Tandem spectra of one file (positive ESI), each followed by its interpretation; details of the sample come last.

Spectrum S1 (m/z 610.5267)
{"peakList": [[81.070, 7, "C6H9+"], [83.086, 18, "C6H11+"], [85.101, 100, "C6H13+"], [89.060, 20], [95.086, 7, "C7H11+"], [97.101, 10, "C7H13+"], [99.117, 21, "C7H15+"], [109.101, 15, "C8H13+"], [111.117, 9, "C8H15+"], [117.091, 37, "C6H13O2+"], [123.117, 8, "C9H15+"], [149.023, 10], [299.061, 25], [310.309, 16], [313.310, 19, "C20H41O2+"], [447.348, 19], [565.566, 19], [574.452, 10]]}
What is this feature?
C33H72NO8+; most likely C33H68O8 as [M+NH4]+. No structure assigned. Likely class: Organooxygen compounds. This scan alone may not settle the call. Estimated probability 0.81. Observed at 6.3 min.
Ranked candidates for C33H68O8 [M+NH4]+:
0.16 CCCCCCCCCCCCOCC(C)OCC(C)OCC(C)OCC(C)OCC(C)OCC(C)OCC(C)O (in silico)
0.84 something else

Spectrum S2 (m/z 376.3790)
{"peakList": [[83.086, 13, "C6H11+"], [85.101, 21, "C6H13+"], [88.954, 3], [89.060, 100], [101.096, 18, "C6H13O+"], [107.070, 59, "C4H11O3+"], [145.122, 22, "C8H17O2+"], [163.133, 51, "C8H19O3+"], [303.288, 5], [312.848, 4], [359.353, 43, "C22H47O3+ (NH3 lost)"]]}
Annotation?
C22H50NO3+; most likely C22H46O3 as [M+NH4]+. No structure assigned. Likely class: Organooxygen compounds. Estimated probability 0.90. Observed at 6.4 min.
Ranked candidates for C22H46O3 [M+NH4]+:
0.12 CCCCCCCCCCCCCCOCCOCCOCCCC (in silico)
0.06 2-(2-octadecoxyethoxy)ethanol, CCCCCCCCCCCCCCCCCCOCCOCCO
0.82 something else

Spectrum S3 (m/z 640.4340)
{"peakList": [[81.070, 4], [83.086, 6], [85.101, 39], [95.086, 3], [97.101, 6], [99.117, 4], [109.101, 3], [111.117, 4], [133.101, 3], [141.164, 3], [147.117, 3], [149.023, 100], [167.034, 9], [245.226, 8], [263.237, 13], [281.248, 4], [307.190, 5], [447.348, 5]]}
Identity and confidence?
Candidate ion formulas, none certain: C35H63NO7P+ (score 0.70, explains 100%). Top candidate: [M+H]+ of C35H62NO7P. If C35H63NO7P+: main product ions: 447.348 C28H47O4+, 307.190 C18H27O4+, 263.237 C18H31O+, 245.226 C18H29+, 167.034 C8H7O4+, 149.023 C8H5O3+, 111.117 C8H15+, 97.101 C7H13+, 85.101 C6H13+, 83.086 C6H11+. Observed at 6.4 min.

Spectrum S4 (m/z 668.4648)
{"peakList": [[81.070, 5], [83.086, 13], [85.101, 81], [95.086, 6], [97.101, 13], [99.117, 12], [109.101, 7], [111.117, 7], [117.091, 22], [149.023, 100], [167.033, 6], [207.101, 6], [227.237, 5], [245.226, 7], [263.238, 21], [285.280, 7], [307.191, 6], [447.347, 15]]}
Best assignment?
Candidate ion formulas, none certain: C37H67NO7P+ (score 0.70, explains 100%). Top candidate: [M+H]+ of C37H66NO7P. If C37H67NO7P+: peaks explained: 447.347 C28H47O4+, 307.191 C18H27O4+, 285.280 C18H37O2+, 263.238 C18H31O+, 245.226 C18H29+, 227.237 C15H31O+, 207.101 C12H15O3+, 167.033 C8H7O4+, 149.023 C8H5O3+, 117.091 C6H13O2+, 111.117 C8H15+, 109.101 C8H13+, 99.117 C7H15+, 97.101 C7H13+, 95.086 C7H11+, 85.101 C6H13+, 83.086 C6H11+, 81.070 C6H9+. Observed at 6.4 min.

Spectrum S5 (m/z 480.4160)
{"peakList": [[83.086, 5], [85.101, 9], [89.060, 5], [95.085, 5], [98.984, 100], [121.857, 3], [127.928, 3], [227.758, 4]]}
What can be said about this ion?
By mass alone: 89.060 C4H9O2+, 85.101 C6H13+. Observed at 6.4 min.

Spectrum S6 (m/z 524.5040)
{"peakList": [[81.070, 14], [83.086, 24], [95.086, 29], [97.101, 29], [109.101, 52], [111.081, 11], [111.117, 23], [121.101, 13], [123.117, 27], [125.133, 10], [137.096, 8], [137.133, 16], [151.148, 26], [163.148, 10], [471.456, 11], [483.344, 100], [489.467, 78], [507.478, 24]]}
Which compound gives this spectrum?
Neutral losses: NH3 to 507.478, H2O + NH3 to 489.467. By mass alone: 163.148 C12H19+, 151.148 C11H19+, 137.133 C10H17+, 137.096 C9H13O+, 125.133 C9H17+, 123.117 C9H15+, 121.101 C9H13+, 111.117 C8H15+, 111.081 C7H11O+, 109.101 C8H13+, 97.101 C7H13+, 95.086 C7H11+, 83.086 C6H11+, 81.070 C6H9+. Observed at 6.5 min.

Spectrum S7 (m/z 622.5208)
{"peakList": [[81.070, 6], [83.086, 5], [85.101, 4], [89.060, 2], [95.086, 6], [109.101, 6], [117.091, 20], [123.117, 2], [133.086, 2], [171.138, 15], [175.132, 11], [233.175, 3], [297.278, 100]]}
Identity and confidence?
Candidate ion formulas, none certain: C41H68NO3+ (score 0.70, explains 92%). If C41H68NO3+: fragments: 297.278 C19H37O2+, 175.132 C9H19O3+, 171.138 C10H19O2+, 117.091 C6H13O2+, 109.101 C8H13+, 95.086 C7H11+, 85.101 C6H13+, 83.086 C6H11+, 81.070 C6H9+. Observed at 6.5 min.

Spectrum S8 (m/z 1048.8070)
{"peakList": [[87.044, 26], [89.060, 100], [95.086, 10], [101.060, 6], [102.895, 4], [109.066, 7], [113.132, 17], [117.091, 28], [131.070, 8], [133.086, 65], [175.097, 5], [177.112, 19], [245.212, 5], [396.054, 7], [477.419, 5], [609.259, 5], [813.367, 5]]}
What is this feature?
By mass alone: 133.086 C6H13O3+, 131.070 C6H11O3+, 117.091 C6H13O2+, 113.132 C8H17+, 101.060 C5H9O2+, 95.086 C7H11+, 89.060 C4H9O2+, 87.044 C4H7O2+. Observed at 6.5 min.

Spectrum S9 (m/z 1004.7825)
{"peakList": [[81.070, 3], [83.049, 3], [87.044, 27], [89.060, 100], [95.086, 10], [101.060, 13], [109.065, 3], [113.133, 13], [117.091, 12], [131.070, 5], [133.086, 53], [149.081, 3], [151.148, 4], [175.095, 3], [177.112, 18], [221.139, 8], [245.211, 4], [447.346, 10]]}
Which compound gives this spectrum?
By mass alone: 133.086 C6H13O3+, 117.091 C6H13O2+, 113.133 C8H17+, 101.060 C5H9O2+, 95.086 C7H11+, 89.060 C4H9O2+, 87.044 C4H7O2+. Observed at 6.5 min.

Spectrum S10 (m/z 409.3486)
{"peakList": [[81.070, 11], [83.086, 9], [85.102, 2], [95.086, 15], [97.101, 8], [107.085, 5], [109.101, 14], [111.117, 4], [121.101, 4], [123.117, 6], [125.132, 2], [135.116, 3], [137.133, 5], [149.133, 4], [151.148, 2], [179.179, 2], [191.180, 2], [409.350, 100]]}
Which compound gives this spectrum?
By mass alone: 151.148 C11H19+, 149.133 C11H17+, 137.133 C10H17+, 135.116 C10H15+, 125.132 C9H17+, 123.117 C9H15+, 121.101 C9H13+, 111.117 C8H15+, 109.101 C8H13+, 107.085 C8H11+, 97.101 C7H13+, 95.086 C7H11+, 85.102 C6H13+, 83.086 C6H11+, 81.070 C6H9+. Candidate ion formulas, none certain: C26H49OS+ (score 0.16, explains 97%). Observed at 6.6 min.

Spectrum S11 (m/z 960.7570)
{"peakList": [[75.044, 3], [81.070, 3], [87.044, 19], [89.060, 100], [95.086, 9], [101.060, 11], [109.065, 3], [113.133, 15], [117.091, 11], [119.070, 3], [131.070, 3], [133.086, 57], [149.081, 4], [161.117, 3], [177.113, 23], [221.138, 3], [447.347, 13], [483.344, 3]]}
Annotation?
By mass alone: 133.086 C6H13O3+, 117.091 C6H13O2+, 113.133 C8H17+, 101.060 C5H9O2+, 95.086 C7H11+, 89.060 C4H9O2+, 87.044 C4H7O2+. Observed at 6.6 min.

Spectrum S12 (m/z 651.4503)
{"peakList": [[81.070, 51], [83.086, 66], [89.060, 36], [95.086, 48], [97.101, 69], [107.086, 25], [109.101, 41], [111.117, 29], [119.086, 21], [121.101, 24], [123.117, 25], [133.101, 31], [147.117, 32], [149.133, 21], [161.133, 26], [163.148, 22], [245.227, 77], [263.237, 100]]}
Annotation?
By mass alone: 163.148 C12H19+, 161.133 C12H17+, 149.133 C11H17+, 147.117 C11H15+, 133.101 C10H13+, 123.117 C9H15+, 121.101 C9H13+, 119.086 C9H11+, 111.117 C8H15+, 109.101 C8H13+, 107.086 C8H11+, 97.101 C7H13+, 95.086 C7H11+, 89.060 C4H9O2+, 83.086 C6H11+, 81.070 C6H9+. Observed at 6.6 min.

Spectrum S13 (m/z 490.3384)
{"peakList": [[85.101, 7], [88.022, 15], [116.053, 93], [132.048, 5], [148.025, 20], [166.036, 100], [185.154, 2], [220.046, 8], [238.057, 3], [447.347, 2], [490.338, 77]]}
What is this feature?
By mass alone: 85.101 C6H13+. Candidate ion formulas, none certain: C26H52NO3S2+ (score 0.19, explains 96%). Observed at 6.6 min.

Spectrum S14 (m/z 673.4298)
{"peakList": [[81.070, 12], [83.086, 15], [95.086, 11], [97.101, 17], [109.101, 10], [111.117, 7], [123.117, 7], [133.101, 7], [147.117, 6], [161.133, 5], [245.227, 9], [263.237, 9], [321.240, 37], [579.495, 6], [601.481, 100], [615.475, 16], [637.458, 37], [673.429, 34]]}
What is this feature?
By mass alone: 147.117 C11H15+, 133.101 C10H13+, 123.117 C9H15+, 111.117 C8H15+, 109.101 C8H13+, 97.101 C7H13+, 95.086 C7H11+, 83.086 C6H11+, 81.070 C6H9+. Observed at 6.6 min.

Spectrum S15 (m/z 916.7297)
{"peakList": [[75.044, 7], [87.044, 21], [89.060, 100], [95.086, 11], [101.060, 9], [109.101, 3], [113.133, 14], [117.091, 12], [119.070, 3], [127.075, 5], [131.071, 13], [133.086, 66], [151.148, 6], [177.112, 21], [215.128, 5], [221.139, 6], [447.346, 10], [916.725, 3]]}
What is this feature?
By mass alone: 151.148 C11H19+, 133.086 C6H13O3+, 131.071 C6H11O3+, 117.091 C6H13O2+, 113.133 C8H17+, 101.060 C5H9O2+, 95.086 C7H11+, 89.060 C4H9O2+, 87.044 C4H7O2+, 75.044 C3H7O2+. Observed at 6.6 min.

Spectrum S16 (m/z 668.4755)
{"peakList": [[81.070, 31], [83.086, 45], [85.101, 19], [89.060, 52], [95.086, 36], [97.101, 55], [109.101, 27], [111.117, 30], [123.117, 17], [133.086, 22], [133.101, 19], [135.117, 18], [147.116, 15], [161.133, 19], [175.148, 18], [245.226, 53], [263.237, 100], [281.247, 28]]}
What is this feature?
By mass alone: 161.133 C12H17+, 147.116 C11H15+, 135.117 C10H15+, 133.101 C10H13+, 133.086 C6H13O3+, 123.117 C9H15+, 111.117 C8H15+, 109.101 C8H13+, 97.101 C7H13+, 95.086 C7H11+, 89.060 C4H9O2+, 85.101 C6H13+, 83.086 C6H11+, 81.070 C6H9+. Candidate ion formulas, none certain: C37H66NO9+ (score 0.29, explains 100%). Observed at 6.6 min.

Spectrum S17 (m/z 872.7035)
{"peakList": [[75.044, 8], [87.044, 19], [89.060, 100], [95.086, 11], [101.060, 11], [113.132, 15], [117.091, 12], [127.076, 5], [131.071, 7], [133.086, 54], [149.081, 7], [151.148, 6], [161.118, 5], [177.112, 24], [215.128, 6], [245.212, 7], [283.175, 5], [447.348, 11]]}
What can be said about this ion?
By mass alone: 161.118 C8H17O3+, 151.148 C11H19+, 133.086 C6H13O3+, 131.071 C6H11O3+, 127.076 C7H11O2+, 117.091 C6H13O2+, 113.132 C8H17+, 101.060 C5H9O2+, 95.086 C7H11+, 89.060 C4H9O2+, 87.044 C4H7O2+, 75.044 C3H7O2+. Observed at 6.7 min.

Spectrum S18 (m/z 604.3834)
{"peakList": [[87.044, 32, "C4H7O2+"], [121.065, 14, "C8H9O+"], [163.076, 12, "C10H11O2+"], [177.127, 100, "C12H17O+"], [207.102, 58, "C12H15O3+"], [219.138, 7, "C14H19O2+"], [263.164, 66, "C16H23O3+"], [475.235, 4]]}
Identity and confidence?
[M+NH4]+ of C34H50O8, probably Cc1cc(CCC(=O)OCCOCCOCCOC(=O)CCc2cc(C)c(O)c(C(C)(C)C)c2)cc(C(C)(C)C)c1O. Likely class: Benzene and substituted derivatives. Estimated probability 0.85. Observed at 6.7 min.
Ranked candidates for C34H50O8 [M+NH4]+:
0.85 Cc1cc(CCC(=O)OCCOCCOCCOC(=O)CCc2cc(C)c(O)c(C(C)(C)C)c2)cc(C(C)(C)C)c1O
0.15 something else

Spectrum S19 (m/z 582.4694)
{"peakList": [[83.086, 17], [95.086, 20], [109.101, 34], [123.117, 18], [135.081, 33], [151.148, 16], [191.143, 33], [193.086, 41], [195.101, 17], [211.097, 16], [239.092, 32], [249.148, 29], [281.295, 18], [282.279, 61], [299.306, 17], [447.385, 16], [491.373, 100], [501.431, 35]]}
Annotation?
By mass alone: 151.148 C11H19+, 135.081 C9H11O+, 123.117 C9H15+, 109.101 C8H13+, 95.086 C7H11+, 83.086 C6H11+. Observed at 6.7 min.

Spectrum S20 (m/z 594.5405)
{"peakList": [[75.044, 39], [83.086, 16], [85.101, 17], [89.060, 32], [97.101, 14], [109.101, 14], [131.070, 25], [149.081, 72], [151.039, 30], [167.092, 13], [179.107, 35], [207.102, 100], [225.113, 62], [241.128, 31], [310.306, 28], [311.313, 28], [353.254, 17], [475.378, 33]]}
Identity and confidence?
By mass alone: 131.070 C6H11O3+, 109.101 C8H13+, 97.101 C7H13+, 89.060 C4H9O2+, 85.101 C6H13+, 83.086 C6H11+, 75.044 C3H7O2+. Observed at 6.7 min.

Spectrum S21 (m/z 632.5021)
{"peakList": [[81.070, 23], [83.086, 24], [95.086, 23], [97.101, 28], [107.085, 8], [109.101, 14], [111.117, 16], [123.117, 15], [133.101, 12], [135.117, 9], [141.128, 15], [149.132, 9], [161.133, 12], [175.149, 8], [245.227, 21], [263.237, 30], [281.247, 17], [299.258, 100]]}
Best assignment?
Candidate ion formulas, none certain: C35H71NO6P+ (score 0.69, explains 100%). If C35H71NO6P+: assigned ions: 299.258 C18H35O3+, 281.247 C18H33O2+, 263.237 C18H31O+, 245.227 C18H29+, 175.149 C13H19+, 161.133 C12H17+, 149.132 C11H17+, 141.128 C9H17O+, 135.117 C10H15+, 133.101 C10H13+, 123.117 C9H15+, 111.117 C8H15+, 109.101 C8H13+, 107.085 C8H11+, 97.101 C7H13+, 95.086 C7H11+, 83.086 C6H11+, 81.070 C6H9+. Observed at 6.7 min.

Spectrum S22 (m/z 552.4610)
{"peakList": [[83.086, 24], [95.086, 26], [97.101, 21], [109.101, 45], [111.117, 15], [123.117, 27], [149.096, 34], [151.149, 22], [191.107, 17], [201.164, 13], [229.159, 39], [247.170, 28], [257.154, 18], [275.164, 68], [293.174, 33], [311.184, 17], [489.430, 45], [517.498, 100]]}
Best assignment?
By mass alone: 151.149 C11H19+, 123.117 C9H15+, 111.117 C8H15+, 109.101 C8H13+, 97.101 C7H13+, 95.086 C7H11+, 83.086 C6H11+. Observed at 6.7 min.

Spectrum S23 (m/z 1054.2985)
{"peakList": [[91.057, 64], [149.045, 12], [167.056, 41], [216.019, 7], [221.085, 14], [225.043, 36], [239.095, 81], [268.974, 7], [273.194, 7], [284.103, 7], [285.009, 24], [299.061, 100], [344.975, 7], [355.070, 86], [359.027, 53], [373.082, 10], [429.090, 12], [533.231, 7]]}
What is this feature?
Likely siloxane background ion. Estimated probability 0.95. Observed at 6.7 min.

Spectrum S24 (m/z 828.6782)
{"peakList": [[75.044, 8, "C3H7O2+"], [81.070, 6, "C6H9+"], [87.044, 18, "C4H7O2+"], [89.060, 100], [95.086, 9, "C7H11+"], [101.060, 11, "C5H9O2+"], [113.133, 15, "C8H17+"], [117.091, 9, "C6H13O2+"], [119.070, 6, "C5H11O3+"], [131.070, 6, "C6H11O3+"], [133.086, 54], [149.081, 7, "C6H13O4+"], [151.149, 7, "C11H19+"], [177.112, 21], [221.139, 6], [245.210, 8, "C14H29O3+"], [327.202, 7, "C14H31O8+"], [447.348, 8, "C28H47O4+"]]}
Identity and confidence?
Tentative composition C44H94NO12+. This scan alone may not settle the call. Estimated probability 0.69. Observed at 6.7 min.

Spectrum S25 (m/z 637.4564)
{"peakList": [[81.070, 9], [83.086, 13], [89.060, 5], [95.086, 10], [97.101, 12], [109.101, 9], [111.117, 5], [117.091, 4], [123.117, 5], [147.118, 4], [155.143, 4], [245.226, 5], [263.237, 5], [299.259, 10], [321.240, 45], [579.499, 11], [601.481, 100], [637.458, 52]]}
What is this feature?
Neutral losses: HCl to 601.481. By mass alone: 123.117 C9H15+, 111.117 C8H15+, 109.101 C8H13+, 97.101 C7H13+, 95.086 C7H11+, 89.060 C4H9O2+, 83.086 C6H11+, 81.070 C6H9+. Observed at 6.7 min.

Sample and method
Source: Amycolatopsis
MS platform: Q-Exactive
Study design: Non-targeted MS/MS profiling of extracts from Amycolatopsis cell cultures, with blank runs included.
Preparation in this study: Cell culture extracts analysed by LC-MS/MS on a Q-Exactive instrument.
This injection: material: cell culture extract; method: Q-Exactive LC-MS/MS
Data set: Amycolatopsis Extracts
Keywords: Amycolatopsis, LC-MS/MS, extracts
MassIVE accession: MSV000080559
